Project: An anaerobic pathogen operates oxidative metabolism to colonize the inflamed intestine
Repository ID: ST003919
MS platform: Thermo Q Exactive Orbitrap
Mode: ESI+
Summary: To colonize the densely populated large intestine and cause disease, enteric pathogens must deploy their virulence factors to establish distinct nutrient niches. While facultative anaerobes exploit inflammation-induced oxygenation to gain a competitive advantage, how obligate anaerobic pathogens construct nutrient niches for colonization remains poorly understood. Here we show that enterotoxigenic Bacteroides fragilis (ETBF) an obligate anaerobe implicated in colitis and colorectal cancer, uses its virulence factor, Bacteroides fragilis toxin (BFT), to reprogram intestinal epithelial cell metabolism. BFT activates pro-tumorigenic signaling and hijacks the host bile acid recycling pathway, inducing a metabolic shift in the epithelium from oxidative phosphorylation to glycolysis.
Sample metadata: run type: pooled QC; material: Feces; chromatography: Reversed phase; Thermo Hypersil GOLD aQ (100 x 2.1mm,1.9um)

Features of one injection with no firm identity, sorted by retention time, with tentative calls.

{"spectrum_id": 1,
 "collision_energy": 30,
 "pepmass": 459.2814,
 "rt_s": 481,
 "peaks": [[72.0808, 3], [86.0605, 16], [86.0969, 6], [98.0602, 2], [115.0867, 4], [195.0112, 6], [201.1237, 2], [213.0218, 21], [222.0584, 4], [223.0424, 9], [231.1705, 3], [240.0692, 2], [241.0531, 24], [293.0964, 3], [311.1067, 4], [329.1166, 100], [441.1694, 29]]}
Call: Fragments with one fitting formula: 86.0969 C5H12N+, 86.0605 C4H8NO+. Formula: undetermined. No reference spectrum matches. The spectrum may be mixed.

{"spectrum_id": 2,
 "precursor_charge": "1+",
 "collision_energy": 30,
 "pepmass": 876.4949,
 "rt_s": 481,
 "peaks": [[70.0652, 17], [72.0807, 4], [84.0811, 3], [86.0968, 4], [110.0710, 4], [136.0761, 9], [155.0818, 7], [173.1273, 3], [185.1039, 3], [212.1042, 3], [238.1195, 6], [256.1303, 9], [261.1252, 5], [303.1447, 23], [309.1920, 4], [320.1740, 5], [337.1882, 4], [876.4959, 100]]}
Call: Fragments with one fitting formula: 155.0818 C7H11N2O2+, 136.0761 C8H10NO+, 110.0710 C5H8N3+, 86.0968 C5H12N+, 84.0811 C5H10N+, 72.0807 C4H10N+, 70.0652 C4H8N+. Possible markers: 136.0761 (tyrosine immonium), 110.0710 (histidine immonium), 86.0968 (leucine or isoleucine immonium). Formula: undetermined. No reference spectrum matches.

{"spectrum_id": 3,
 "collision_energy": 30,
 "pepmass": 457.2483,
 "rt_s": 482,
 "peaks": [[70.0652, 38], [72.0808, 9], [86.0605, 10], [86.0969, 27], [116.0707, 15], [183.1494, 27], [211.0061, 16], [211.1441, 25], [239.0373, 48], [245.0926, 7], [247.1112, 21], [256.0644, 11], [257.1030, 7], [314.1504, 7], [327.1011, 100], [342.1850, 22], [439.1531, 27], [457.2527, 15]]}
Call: Tentative formulas, best first: C21H37N4O5S+ (score 0.50, explains 85%). Top candidate: [M+H]+ of C21H36N4O5S. If C21H37N4O5S+: main product ions: 342.1850 C16H28N3O3S+, 327.1011 C14H19N2O5S+, 256.0644 C11H14NO4S+, 239.0373 C11H11O4S+, 211.1441 C11H19N2O2+, 211.0061 C9H7O4S+, 183.1494 C10H19N2O+, 116.0707 C5H10NO2+, 86.0969 C5H12N+, 86.0605 C4H8NO+, 72.0808 C4H10N+, 70.0652 C4H8N+. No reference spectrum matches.

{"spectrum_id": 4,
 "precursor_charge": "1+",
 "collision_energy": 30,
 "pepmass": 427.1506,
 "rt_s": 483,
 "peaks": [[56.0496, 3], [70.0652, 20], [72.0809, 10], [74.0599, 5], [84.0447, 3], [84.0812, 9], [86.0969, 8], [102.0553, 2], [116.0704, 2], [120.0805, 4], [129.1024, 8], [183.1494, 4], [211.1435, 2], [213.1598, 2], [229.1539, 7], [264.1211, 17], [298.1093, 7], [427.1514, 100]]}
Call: Mass differences fit C5H7NO3 to 298.1093. Fragments with one fitting formula: 129.1024 C6H13N2O+, 120.0805 C8H10N+, 116.0704 C5H10NO2+, 102.0553 C4H8NO2+, 86.0969 C5H12N+, 84.0812 C5H10N+, 84.0447 C4H6NO+, 74.0599 C3H8NO+, 72.0809 C4H10N+, 70.0652 C4H8N+, 56.0496 C3H6N+. Possible markers: 120.0805 (phenylalanine immonium), 86.0969 (leucine or isoleucine immonium), 84.0812 (lysine or pipecolate immonium). Formula: undetermined. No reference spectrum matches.

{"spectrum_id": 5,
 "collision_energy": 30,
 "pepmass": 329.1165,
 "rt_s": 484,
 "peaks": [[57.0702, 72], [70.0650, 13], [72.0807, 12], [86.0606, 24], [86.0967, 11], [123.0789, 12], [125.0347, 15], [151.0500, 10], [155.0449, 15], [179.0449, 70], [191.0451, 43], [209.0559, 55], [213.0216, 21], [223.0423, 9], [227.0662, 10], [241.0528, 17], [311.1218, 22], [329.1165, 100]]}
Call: Best ion formula, uncertain: C14H21N2O5S+. (p = 0.61) The spectrum may be mixed.
Annotated peaks: 57.0702 = C4H9+ | 70.0650 = C4H8N+ | 72.0807 = C4H10N+ | 86.0606 = C4H8NO+ | 86.0967 = C5H12N+ | 125.0347 = C5H5N2O2+ | 151.0500 = C7H7N2O2+ | 155.0449 = C6H7N2O3+ | 179.0449 = C8H7N2O3+ | 191.0451 = C9H7N2O3+ | 209.0559 = C9H9N2O4+ | 213.0216 = C9H9O4S+ | 223.0423 = C11H11O3S+ | 227.0662 = C9H11N2O5+ | 241.0528 = C11H13O4S+ (C3H8N2O lost) | 329.1165 = C14H21N2O5S+ precursor
Chance of each structure for C14H20N2O5S [M+H]+: CC1=C(C(=O)OCOC(=O)C(C)(C)C)N2C(=O)C(N)C2SC1: 0.12 | something else: 0.88

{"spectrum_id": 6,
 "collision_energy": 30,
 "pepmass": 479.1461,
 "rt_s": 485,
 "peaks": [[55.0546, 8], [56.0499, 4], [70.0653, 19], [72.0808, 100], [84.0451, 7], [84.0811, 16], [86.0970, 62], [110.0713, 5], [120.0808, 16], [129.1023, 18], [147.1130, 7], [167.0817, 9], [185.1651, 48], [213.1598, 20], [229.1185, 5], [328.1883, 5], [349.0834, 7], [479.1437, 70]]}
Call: Fragments with one fitting formula: 167.0817 C8H11N2O2+, 147.1130 C6H15N2O2+, 129.1023 C6H13N2O+, 120.0808 C8H10N+, 86.0970 C5H12N+, 84.0811 C5H10N+, 72.0808 C4H10N+, 70.0653 C4H8N+, 55.0546 C4H7+. Possible markers: 120.0808 (phenylalanine immonium), 86.0970 (leucine or isoleucine immonium), 84.0811 (lysine or pipecolate immonium). Formula: undetermined. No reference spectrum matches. The spectrum may be mixed.

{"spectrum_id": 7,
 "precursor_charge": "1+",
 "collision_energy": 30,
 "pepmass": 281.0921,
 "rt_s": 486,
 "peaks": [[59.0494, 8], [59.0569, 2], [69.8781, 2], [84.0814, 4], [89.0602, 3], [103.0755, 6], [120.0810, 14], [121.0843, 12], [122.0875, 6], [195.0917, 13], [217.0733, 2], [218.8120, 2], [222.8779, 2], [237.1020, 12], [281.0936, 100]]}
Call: The ion is C16H13N2O3+. A better scan would help confirm this.

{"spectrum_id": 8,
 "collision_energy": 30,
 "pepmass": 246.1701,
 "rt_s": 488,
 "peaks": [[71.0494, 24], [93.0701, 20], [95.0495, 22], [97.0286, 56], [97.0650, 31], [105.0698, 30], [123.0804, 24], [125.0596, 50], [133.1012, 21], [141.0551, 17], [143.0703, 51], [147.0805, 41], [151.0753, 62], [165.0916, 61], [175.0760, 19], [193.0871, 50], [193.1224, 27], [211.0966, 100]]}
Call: Best ion formula, uncertain: C12H24NO4+. (p = 0.83) The spectrum may be mixed.
Annotated peaks: 71.0494 = C4H7O+ | 93.0701 = C7H9+ | 95.0495 = C6H7O+ | 97.0286 = C5H5O2+ | 97.0650 = C6H9O+ | 105.0698 = C8H9+ | 123.0804 = C8H11O+ | 125.0596 = C7H9O2+ | 133.1012 = C10H13+ | 143.0703 = C7H11O3+ | 147.0805 = C10H11O+ (C2H13NO3 lost) | 151.0753 = C9H11O2+ (C3H13NO2 lost) | 165.0916 = C10H13O2+ (C2H11NO2 lost) | 193.1224 = C12H17O2+ (2 H2O + NH3 lost)

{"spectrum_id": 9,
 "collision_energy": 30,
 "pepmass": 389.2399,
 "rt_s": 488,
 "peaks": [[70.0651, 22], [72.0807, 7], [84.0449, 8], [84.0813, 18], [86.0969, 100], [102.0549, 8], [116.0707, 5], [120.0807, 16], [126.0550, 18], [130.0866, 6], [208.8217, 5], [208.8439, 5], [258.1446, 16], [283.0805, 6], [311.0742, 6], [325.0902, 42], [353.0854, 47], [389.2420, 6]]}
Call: Best ion formula, uncertain: C17H33N4O6+. The call may need more than this one scan. (p = 0.80) The spectrum may be mixed.
Annotated peaks: 70.0651 = C4H8N+ | 72.0807 = C4H10N+ | 84.0449 = C4H6NO+ | 84.0813 = C5H10N+ | 86.0969 = C5H12N+ | 102.0549 = C4H8NO2+ | 116.0707 = C5H10NO2+ | 120.0807 = C8H10N+ | 126.0550 = C6H8NO2+ | 130.0866 = C6H12NO2+ | 258.1446 = C11H20N3O4+ | 389.2420 = C17H33N4O6+ precursor
Chance of each structure for C17H32N4O6 [M+H]+: CC(C)CC(NC(=O)C(NC(=O)CN)C(C)O)C(=O)NC(C(=O)O)C(C)C (in silico): 0.12 | something else: 0.88

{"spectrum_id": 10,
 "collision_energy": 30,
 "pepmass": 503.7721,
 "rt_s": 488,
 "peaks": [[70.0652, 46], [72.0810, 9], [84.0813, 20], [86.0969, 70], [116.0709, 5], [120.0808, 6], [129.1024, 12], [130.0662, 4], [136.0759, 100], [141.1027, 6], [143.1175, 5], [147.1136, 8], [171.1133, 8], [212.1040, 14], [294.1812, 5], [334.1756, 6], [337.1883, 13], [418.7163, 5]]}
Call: Fragments with one fitting formula: 171.1133 C8H15N2O2+, 141.1027 C7H13N2O+, 136.0759 C8H10NO+, 129.1024 C6H13N2O+, 120.0808 C8H10N+, 116.0709 C5H10NO2+, 86.0969 C5H12N+, 84.0813 C5H10N+, 72.0810 C4H10N+, 70.0652 C4H8N+. Possible markers: 136.0759 (tyrosine immonium), 86.0969 (leucine or isoleucine immonium), 84.0813 (lysine or pipecolate immonium). Formula: undetermined. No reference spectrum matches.

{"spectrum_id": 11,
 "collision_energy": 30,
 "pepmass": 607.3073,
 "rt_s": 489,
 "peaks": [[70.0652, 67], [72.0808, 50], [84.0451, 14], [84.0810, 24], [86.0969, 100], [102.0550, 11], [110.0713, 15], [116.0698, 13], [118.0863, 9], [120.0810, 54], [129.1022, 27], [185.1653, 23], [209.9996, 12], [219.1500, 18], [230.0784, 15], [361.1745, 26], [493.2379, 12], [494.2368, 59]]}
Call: Fragments with one fitting formula: 129.1022 C6H13N2O+, 120.0810 C8H10N+, 118.0863 C5H12NO2+, 110.0713 C5H8N3+, 102.0550 C4H8NO2+, 86.0969 C5H12N+, 84.0810 C5H10N+, 72.0808 C4H10N+, 70.0652 C4H8N+. Possible markers: 120.0810 (phenylalanine immonium), 86.0969 (leucine or isoleucine immonium), 84.0810 (lysine or pipecolate immonium). Formula: undetermined. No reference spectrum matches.

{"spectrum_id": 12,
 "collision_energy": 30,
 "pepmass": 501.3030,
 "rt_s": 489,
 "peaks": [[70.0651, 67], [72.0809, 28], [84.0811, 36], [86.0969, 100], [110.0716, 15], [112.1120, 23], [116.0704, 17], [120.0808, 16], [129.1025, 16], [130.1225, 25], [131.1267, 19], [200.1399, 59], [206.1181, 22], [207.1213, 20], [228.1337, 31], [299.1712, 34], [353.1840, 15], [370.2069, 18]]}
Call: Best ion formula, uncertain: C22H41N6O7+. The call may need more than this one scan. (p = 0.69).
Annotated peaks: 70.0651 = C4H8N+ | 72.0809 = C4H10N+ | 84.0811 = C5H10N+ | 86.0969 = C5H12N+ | 110.0716 = C5H8N3+ | 112.1120 = C7H14N+ | 116.0704 = C5H10NO2+ | 120.0808 = C8H10N+ | 129.1025 = C6H13N2O+ | 130.1225 = C7H16NO+ | 200.1399 = C9H18N3O2+ | 206.1181 = C12H16NO2+ | 228.1337 = C10H18N3O3+ | 299.1712 = C13H23N4O4+

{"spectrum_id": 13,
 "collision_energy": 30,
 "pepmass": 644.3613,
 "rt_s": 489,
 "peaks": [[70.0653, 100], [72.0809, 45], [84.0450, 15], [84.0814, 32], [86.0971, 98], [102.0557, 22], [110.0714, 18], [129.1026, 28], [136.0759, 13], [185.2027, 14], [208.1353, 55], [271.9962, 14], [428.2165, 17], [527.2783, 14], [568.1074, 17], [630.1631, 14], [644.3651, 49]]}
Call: Likely formula C28H49N7O10 ([M+H]+, ion C28H50N7O10+). A better scan would help confirm this. (p = 0.92).
Annotated peaks: 70.0653 = C4H8N+ | 72.0809 = C4H10N+ | 84.0450 = C4H6NO+ | 84.0814 = C5H10N+ | 86.0971 = C5H12N+ | 102.0557 = C4H8NO2+ | 110.0714 = C5H8N3+ | 129.1026 = C6H13N2O+ | 136.0759 = C8H10NO+ | 428.2165 = C20H32N2O8+• | 644.3651 = C28H50N7O10+ precursor

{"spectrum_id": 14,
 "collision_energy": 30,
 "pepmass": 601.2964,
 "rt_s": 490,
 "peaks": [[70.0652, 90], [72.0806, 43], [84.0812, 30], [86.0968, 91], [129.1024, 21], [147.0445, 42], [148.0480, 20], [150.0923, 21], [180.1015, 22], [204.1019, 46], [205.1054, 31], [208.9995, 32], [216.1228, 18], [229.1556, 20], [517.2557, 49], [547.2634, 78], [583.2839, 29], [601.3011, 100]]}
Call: Likely formula C31H41N3O9 ([M+H]+, ion C31H42N3O9+). The selected precursor is its M+1 isotope peak. (p = 0.85)

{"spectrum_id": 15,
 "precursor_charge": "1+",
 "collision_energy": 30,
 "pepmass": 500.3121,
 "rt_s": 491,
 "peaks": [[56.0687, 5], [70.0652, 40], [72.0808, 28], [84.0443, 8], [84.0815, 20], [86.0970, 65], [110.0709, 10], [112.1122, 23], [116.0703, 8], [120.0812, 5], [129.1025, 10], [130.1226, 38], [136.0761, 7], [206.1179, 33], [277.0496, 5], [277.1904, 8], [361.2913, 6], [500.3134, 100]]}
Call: Tentative formulas, best first: C28H42N3O5+ (score 0.60, explains 83%). Top candidate: [M+H]+ of C28H41N3O5. If C28H42N3O5+: assigned ions: 277.1904 C16H25N2O2+, 206.1179 C12H16NO2+, 136.0761 C8H10NO+, 130.1226 C7H16NO+, 129.1025 C6H13N2O+, 120.0812 C8H10N+, 116.0703 C5H10NO2+, 112.1122 C7H14N+, 110.0709 C5H8N3+, 86.0970 C5H12N+, 84.0815 C5H10N+, 84.0443 C4H6NO+, 72.0808 C4H10N+, 70.0652 C4H8N+. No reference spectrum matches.
